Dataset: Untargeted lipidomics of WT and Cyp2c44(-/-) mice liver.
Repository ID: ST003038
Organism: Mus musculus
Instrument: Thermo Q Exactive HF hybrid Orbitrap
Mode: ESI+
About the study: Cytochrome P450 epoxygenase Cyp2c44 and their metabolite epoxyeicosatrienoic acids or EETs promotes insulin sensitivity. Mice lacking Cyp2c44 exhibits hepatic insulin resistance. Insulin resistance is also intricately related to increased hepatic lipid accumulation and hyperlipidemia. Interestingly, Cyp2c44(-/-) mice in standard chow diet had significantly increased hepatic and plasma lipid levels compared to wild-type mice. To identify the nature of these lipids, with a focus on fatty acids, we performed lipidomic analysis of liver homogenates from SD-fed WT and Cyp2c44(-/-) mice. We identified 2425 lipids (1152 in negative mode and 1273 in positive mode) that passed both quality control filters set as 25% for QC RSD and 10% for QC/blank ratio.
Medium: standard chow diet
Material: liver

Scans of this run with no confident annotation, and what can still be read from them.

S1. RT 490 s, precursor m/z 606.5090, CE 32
MZ=69.070; rel=42; assignment=C5H9+
MZ=81.070; rel=62; assignment=C6H9+
MZ=83.049; rel=47; assignment=C5H7O+
MZ=95.049; rel=100; assignment=C6H7O+
MZ=95.085; rel=67; assignment=C7H11+
MZ=109.101; rel=67; assignment=C8H13+
MZ=123.117; rel=58
MZ=165.127; rel=68; assignment=C11H17O+
MZ=333.206; rel=54; assignment=C20H29O4+
MZ=557.457; rel=72; assignment=C36H61O4+
Annotation: Ion C37H68NO5+, likely [M+NH4]+ of C37H64O5; structure open.

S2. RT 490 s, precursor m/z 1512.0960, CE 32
MZ=104.107; rel=1
MZ=125.000; rel=12; assignment=C2H6O4P+
MZ=168.004; rel=3
MZ=184.073; rel=100; assignment=C5H15NO4P+
MZ=185.076; rel=2
MZ=198.088; rel=1
MZ=756.555; rel=7
MZ=1512.096; rel=70; assignment=precursor
Annotation: Likely the lipid PC 34:3 (C42H78NO8P, [2M+H]+). This ion alone may not settle the call.

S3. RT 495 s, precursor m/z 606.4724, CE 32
MZ=81.070; rel=33; assignment=C6H9+
MZ=93.070; rel=17; assignment=C7H9+
MZ=95.049; rel=25; assignment=C6H7O+
MZ=95.085; rel=23; assignment=C7H11+
MZ=107.085; rel=15; assignment=C8H11+
MZ=109.064; rel=16; assignment=C7H9O+
MZ=123.080; rel=22
MZ=123.117; rel=100
MZ=165.127; rel=32; assignment=C11H17O+
MZ=606.473; rel=17; assignment=precursor
Annotation: Ion C36H64NO6+, likely [M+NH4]+ of C36H60O6; structure open. This scan alone may not settle the call.

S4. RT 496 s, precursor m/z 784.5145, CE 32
MZ=60.081; rel=4; assignment=C3H10N+
MZ=86.096; rel=19; assignment=C5H12N+
MZ=87.099; rel=3
MZ=95.085; rel=2
MZ=125.000; rel=11; assignment=C2H6O4P+
MZ=184.073; rel=100; assignment=C5H15NO4P+
MZ=185.076; rel=20
MZ=186.077; rel=6
MZ=313.274; rel=5; assignment=C19H37O3+
MZ=599.503; rel=20; assignment=C39H67O4+
Annotation: Ion C42H75NO10P+, likely [M+H]+ of C42H74NO10P; structure open. The spectrum may be mixed.

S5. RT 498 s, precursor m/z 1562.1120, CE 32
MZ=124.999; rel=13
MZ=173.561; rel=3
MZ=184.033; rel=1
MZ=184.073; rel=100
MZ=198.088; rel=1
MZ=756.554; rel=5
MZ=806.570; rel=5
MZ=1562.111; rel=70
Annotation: Best ion formula, uncertain: C86H160N2NaO16P2+.

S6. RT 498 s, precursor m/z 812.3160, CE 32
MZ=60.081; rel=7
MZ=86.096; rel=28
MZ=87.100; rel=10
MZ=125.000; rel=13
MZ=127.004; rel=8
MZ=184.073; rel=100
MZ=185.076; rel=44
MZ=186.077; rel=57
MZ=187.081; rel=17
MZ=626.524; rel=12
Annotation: By mass alone: 86.096 C5H12N+, 60.081 C3H10N+. No formula scored well. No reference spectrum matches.

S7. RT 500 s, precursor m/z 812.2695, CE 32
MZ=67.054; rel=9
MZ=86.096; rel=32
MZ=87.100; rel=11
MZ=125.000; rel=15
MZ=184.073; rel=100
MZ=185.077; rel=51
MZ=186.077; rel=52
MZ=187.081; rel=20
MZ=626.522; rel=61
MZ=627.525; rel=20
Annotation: By mass alone: 86.096 C5H12N+, 67.054 C5H7+. No formula scored well. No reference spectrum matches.

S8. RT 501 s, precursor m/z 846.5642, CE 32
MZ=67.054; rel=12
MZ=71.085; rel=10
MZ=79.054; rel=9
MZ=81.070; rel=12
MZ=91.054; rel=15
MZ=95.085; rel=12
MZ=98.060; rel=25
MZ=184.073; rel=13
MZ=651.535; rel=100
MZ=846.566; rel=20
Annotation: By mass alone: 95.085 C7H11+, 91.054 C7H7+, 81.070 C6H9+, 79.054 C6H7+, 71.085 C5H11+, 67.054 C5H7+. No formula scored well. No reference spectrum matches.
